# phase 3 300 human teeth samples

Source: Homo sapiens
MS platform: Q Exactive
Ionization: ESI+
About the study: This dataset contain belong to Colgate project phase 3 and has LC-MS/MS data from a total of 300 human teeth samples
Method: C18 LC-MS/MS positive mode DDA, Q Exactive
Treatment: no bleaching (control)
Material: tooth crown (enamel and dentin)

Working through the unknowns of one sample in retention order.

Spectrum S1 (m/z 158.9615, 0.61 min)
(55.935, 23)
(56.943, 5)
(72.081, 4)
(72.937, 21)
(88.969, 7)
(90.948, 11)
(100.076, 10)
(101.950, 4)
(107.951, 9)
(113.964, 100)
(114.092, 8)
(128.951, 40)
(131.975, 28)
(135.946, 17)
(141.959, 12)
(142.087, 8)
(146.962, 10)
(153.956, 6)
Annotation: Likely inorganic or metal-containing ion. (p = 0.80)

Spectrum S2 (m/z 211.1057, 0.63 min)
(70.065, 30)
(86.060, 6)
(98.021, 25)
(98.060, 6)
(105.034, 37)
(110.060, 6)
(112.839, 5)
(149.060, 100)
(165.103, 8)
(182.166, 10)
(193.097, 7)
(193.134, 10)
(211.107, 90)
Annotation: The ion is C8H16N2NaO3+. Another ion of the same compound would help confirm this.

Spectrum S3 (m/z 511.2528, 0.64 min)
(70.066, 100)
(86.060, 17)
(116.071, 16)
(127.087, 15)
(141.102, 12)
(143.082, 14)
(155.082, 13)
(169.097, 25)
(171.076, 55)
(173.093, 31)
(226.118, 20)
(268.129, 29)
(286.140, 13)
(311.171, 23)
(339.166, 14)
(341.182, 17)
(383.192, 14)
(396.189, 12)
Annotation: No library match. Formula: undetermined. By mass alone: 173.093 C7H13N2O3+, 171.076 C7H11N2O3+, 155.082 C7H11N2O2+, 143.082 C6H11N2O2+, 141.102 C7H13N2O+, 127.087 C6H11N2O+, 116.071 C5H10NO2+, 86.060 C4H8NO+, 70.066 C4H8N+. Possible markers: 70.066 (proline immonium).

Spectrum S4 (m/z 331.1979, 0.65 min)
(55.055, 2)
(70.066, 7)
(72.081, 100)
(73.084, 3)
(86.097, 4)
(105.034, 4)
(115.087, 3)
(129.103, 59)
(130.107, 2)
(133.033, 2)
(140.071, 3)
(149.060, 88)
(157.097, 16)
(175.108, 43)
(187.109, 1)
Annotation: Tentative composition C14H27N4O5+. (p = 0.55).
Annotated peaks: m/z 175.108 C7H15N2O3+ (C7H12N2O2 lost) | m/z 157.097 C7H13N2O2+ (C7H14N2O3 lost) | m/z 149.060 C9H9O2+ (C5H18N4O3 lost) | m/z 129.103 C6H13N2O+ | m/z 105.034 C7H5O+ | m/z 72.081 C4H10N+ | m/z 70.066 C4H8N+

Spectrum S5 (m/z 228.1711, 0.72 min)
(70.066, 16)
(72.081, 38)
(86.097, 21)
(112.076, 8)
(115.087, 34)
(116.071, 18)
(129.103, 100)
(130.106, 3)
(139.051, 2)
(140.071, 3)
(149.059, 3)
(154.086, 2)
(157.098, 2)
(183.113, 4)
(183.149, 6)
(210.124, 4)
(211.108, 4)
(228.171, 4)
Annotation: Tentative composition C11H22N3O2+. Class: Carboxylic acids and derivatives. (p = 0.87).
Annotated peaks: m/z 228.171 C11H22N3O2+ precursor | m/z 183.149 C10H19N2O+ (CH3NO lost) | m/z 129.103 C6H13N2O+ (C5H9NO lost) | m/z 116.071 C5H10NO2+ (C6H12N2 lost) | m/z 115.087 C5H11N2O+ (C6H11NO lost) | m/z 112.076 C6H10NO+ (C5H12N2O lost) | m/z 86.097 C5H12N+ (C6H10N2O2 lost) | m/z 72.081 C4H10N+ (C7H12N2O2 lost) | m/z 70.066 C4H8N+ (C7H14N2O2 lost)

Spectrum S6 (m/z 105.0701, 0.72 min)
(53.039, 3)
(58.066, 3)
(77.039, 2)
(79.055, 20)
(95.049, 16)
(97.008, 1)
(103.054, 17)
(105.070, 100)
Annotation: The ion is C8H9+.

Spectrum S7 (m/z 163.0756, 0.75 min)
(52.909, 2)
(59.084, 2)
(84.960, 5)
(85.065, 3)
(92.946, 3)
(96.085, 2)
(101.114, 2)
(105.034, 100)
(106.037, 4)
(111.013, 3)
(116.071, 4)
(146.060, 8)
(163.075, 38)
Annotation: The ion is C10H11O2+. A better scan would help confirm this. (p = 0.98).
Chance of each structure for C10H10O2 [M+H]+: 0.24 Benzoylacetone, CC(=O)CC(=O)c1ccccc1 | 0.06 Allyl benzoate, C=CCOC(=O)c1ccccc1 | 0.70 not listed
Annotated peaks: m/z 163.075 C10H11O2+ precursor | m/z 105.034 C7H5O+ (C3H6O lost)

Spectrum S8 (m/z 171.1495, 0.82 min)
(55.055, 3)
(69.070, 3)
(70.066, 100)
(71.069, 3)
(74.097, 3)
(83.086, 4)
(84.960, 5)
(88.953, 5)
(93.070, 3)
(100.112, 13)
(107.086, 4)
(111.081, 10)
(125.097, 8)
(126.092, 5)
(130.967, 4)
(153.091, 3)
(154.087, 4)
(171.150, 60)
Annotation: Ion C9H19N2O+, likely [M+H]+ of C9H18N2O; structure open. Class: Carboxylic acids and derivatives. (p = 0.80).
Annotated peaks: m/z 171.150 C9H19N2O+ precursor | m/z 126.092 C7H12NO+ (C2H7N lost) | m/z 125.097 C8H13O+ (CH6N2 lost) | m/z 111.081 C7H11O+ (C2H8N2 lost) | m/z 100.112 C6H14N+ (C3H5NO lost) | m/z 70.066 C4H8N+ (C5H11NO lost)
